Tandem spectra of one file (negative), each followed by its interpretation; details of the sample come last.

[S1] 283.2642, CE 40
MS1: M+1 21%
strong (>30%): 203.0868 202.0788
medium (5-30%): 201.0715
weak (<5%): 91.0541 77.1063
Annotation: The ion is C18H35O2-. Some main peaks are unassigned, so the spectrum may be mixed. RT = 9.0 min

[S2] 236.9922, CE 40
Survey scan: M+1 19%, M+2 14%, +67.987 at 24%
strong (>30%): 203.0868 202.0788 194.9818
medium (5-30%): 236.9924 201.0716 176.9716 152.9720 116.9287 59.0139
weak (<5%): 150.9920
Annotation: Losses from the precursor: C2H2O to 194.9818. Fragments with one fitting formula: 59.0139 C2H3O2-. RT = 9.0 min

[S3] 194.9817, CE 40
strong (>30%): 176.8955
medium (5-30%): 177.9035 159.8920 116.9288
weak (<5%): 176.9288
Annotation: Likely inorganic or metal-containing ion. The spectrum may be mixed. RT = 9.0 min

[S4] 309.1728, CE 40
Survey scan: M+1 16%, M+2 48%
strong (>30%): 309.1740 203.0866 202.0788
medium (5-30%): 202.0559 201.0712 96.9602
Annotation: Candidate ion formulas, none certain: C18H21N4O- 0.22. RT = 9.0 min

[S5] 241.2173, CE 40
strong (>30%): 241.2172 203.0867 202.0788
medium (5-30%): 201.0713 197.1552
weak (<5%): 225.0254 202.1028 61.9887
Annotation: The ion is C15H29O2-. Some main peaks are unassigned, so the spectrum may be mixed. The spectrum may be mixed. RT = 9.0 min

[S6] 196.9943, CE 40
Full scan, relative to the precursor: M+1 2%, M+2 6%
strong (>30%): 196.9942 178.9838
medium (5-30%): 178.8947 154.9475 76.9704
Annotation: Likely inorganic or metal-containing ion. RT = 9.0 min

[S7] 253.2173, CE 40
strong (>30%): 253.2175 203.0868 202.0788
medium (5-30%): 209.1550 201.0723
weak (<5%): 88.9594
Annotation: Likely formula C16H30O2 ([M-H]-, ion C16H29O2-). Some main peaks are unassigned, so the spectrum may be mixed. The spectrum may be mixed. RT = 9.0 min

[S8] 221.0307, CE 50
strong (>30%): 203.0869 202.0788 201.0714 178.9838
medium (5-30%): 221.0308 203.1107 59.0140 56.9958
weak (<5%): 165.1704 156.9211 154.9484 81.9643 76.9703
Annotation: Losses from the precursor: C3H6 to 178.9838. Fragments with one fitting formula: 59.0140 C2H3O2-. The spectrum may be mixed. RT = 9.0 min

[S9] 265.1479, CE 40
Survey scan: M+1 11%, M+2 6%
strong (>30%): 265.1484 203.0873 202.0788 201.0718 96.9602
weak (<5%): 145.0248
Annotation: The ion is C12H25O4S-. Some main peaks are unassigned, so the spectrum may be mixed. RT = 9.0 min

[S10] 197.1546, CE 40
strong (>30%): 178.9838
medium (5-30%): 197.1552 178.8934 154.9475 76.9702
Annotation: Ion formula probably C12H21O2-. Some main peaks are unassigned, so the spectrum may be mixed. The spectrum may be mixed. RT = 9.0 min

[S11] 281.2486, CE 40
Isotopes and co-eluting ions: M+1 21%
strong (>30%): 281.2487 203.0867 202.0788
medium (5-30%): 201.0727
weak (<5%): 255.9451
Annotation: The ion is C18H33O2-. Some main peaks are unassigned, so the spectrum may be mixed. RT = 9.0 min

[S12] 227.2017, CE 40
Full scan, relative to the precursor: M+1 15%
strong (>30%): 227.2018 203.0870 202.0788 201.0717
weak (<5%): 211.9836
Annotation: The ion is C14H27O2-. Some main peaks are unassigned, so the spectrum may be mixed. RT = 9.0 min

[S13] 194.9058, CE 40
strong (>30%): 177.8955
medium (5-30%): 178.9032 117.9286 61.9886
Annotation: Likely inorganic or metal-containing ion. RT = 9.0 min

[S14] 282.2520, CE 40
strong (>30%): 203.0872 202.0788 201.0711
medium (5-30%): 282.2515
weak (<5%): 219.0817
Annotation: The ion is C18H33O2-. The selected precursor is its M+1 isotope peak. RT = 9.0 min

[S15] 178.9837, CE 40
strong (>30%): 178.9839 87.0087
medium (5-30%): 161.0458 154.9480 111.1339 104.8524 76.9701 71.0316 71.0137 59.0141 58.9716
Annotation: No confident match or formula. The spectrum may be mixed. RT = 9.0 min

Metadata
Instrument: Thermo Orbitrap Exploris 120
Preparation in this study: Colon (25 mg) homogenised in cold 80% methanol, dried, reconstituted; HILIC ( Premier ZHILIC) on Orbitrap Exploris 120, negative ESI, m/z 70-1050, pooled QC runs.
Run type: pooled QC
This injection: chromatography: HILIC; Premier ZHILIC column (2.1 × 100 mm, 1.7 μm); material: Colon
Title: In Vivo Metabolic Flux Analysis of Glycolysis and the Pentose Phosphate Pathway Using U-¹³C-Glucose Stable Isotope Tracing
